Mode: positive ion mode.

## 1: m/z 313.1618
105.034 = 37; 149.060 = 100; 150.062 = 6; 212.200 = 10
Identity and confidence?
No confident formula. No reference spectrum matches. Elutes at 271 s.

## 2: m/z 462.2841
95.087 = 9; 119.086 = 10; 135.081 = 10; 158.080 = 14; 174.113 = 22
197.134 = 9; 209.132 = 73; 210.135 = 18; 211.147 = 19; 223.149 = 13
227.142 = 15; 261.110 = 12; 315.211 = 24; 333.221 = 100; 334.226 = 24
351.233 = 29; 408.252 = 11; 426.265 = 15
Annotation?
Losses from the precursor: 2 H2O to 426.265, 3 H2O to 408.252. Main product ions: 351.233 C24H31O2+, 333.221 C24H29O+, 315.211 C24H27+, 211.147 C16H19+, 209.132 C16H17+, 174.113 C8H16NO3+. Ion C26H40NO6+, likely [M+H]+ of C26H39NO6; structure open. Likely class: Steroids and steroid derivatives. Confidence 0.83. Elutes at 274 s.
Candidates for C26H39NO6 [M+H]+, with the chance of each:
- 10% CC(CCC(=O)NCC(=O)O)C1CCC2C3C(O)CC4CC(=O)C=CC4(C)C3CC(O)C12C (in silico)
- 90% something else

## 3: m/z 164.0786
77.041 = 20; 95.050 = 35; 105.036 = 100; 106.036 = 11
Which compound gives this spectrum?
Composition C10H11O2+; not identified further. The selected precursor is its M+1 isotope peak. Elutes at 275 s.

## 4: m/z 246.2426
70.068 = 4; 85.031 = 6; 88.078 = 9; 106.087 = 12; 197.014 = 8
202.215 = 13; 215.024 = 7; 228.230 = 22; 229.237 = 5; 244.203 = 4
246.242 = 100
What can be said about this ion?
Composition C14H32NO2+; not identified further. This scan alone may not settle the call. Elutes at 276 s.

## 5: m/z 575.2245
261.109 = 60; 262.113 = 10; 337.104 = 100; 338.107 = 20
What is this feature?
Tentative composition C31H36NaO9+. Confidence 0.60. Elutes at 277 s.

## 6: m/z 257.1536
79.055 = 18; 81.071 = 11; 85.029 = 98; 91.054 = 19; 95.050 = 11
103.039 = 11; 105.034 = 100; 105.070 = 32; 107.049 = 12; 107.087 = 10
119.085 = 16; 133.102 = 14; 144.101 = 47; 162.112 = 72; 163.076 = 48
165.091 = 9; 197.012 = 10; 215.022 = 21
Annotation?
Composition C17H21O2+; not identified further. This scan alone may not settle the call. Confidence 0.96. Elutes at 279 s.

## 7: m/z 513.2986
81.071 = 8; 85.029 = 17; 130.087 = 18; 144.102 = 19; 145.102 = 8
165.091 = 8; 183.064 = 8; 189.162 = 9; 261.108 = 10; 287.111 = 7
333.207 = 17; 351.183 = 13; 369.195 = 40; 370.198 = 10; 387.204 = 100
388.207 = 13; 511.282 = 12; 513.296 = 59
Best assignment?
Tentative composition C26H45N2O6S+. This ion alone may not settle the call. Confidence 0.53. Elutes at 280 s.

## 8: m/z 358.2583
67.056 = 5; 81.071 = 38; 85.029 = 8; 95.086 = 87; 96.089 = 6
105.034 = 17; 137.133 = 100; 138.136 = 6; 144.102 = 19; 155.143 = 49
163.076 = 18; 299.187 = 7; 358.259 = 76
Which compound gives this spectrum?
Fragment formulas: 163.076 C10H11O2+, 155.143 C10H19O+, 144.102 C7H14NO2+, 137.133 C10H17+, 95.086 C7H11+, 81.071 C6H9+. Ion C19H36NO5+, likely [M+H]+ of C19H35NO5; structure open. Confidence 0.79. Elutes at 281 s.

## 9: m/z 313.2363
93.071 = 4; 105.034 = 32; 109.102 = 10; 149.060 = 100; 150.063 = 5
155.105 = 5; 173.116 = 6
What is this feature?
Ion C18H33O4+, likely [M+H]+ of C18H32O4; structure open. This scan alone may not settle the call. Confidence 0.71. Elutes at 283 s.

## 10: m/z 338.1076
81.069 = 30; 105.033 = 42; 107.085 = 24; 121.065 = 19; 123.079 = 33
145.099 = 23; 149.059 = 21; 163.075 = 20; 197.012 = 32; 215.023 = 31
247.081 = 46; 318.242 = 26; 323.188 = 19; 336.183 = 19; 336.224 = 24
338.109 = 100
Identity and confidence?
Tentative composition C18H18NaO5+. The selected precursor is its M+1 isotope peak. Elutes at 284 s.

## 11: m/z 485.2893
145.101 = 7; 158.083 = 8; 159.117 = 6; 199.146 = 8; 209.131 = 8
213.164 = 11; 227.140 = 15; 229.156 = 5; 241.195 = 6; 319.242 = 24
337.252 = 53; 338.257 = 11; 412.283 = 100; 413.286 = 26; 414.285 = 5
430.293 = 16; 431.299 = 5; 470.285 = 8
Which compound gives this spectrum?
Fragments with one fitting formula: 159.117 C12H15+, 145.101 C11H13+. No confident formula. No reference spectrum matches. Elutes at 288 s.

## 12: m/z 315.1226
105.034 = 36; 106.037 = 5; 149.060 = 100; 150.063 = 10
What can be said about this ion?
Assigned ions: 149.060 C9H9O2+, 105.034 C7H5O+. [M+H]+ of C18H18O5; best candidate, uncertain: Diethylene glycol dibenzoate, O=C(OCCOCCOC(=O)c1ccccc1)c1ccccc1. Confidence 0.56. Elutes at 295 s.
Candidates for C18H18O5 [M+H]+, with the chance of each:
- 56% Diethylene glycol dibenzoate, O=C(OCCOCCOC(=O)c1ccccc1)c1ccccc1
- 44% something else

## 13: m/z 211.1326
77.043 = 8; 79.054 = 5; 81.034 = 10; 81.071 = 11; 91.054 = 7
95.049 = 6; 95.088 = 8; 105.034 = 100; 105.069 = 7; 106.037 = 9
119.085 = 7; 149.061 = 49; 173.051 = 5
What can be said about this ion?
Fragment formulas: 149.061 C9H9O2+, 105.034 C7H5O+. Ion C12H19O3+, likely [M+H]+ of C12H18O3; structure open. Confidence 0.85. Elutes at 296 s.

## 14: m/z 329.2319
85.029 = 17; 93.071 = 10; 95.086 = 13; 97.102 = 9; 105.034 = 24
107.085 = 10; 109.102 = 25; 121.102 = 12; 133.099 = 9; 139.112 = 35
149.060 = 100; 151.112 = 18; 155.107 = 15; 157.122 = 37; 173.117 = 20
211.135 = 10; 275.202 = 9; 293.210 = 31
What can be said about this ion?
Losses from the precursor: 2 H2O to 293.210. Fragment formulas: 293.210 C18H29O3+, 157.122 C9H17O2+, 149.060 C9H9O2+, 139.112 C9H15O+. Tentatively the lipid FA 18:2;O3 (C18H32O5, [M+H]+). Confidence 0.57. Elutes at 298 s.

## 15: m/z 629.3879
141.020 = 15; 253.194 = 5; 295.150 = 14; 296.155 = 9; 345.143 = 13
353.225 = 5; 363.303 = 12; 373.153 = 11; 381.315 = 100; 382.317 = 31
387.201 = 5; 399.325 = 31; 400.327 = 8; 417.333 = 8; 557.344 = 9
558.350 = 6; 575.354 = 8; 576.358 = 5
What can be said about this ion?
Fragments: 399.325 C27H43O2+, 295.150 C23H19+, 141.020 C6H5O4+. Ion C33H57O11+, likely [M+H]+ of C33H56O11; structure open. Some main peaks are unassigned, so the spectrum may be mixed. Elutes at 299 s.

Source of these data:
Organism: Homo sapiens
Mass spectrometer: maXis
Preparation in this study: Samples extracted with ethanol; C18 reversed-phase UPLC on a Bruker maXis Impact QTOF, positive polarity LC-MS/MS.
This injection: material: feces; method: C18 RP-UPLC maXis Impact positive mode; clinical group: healthy late preterm infant
Tags: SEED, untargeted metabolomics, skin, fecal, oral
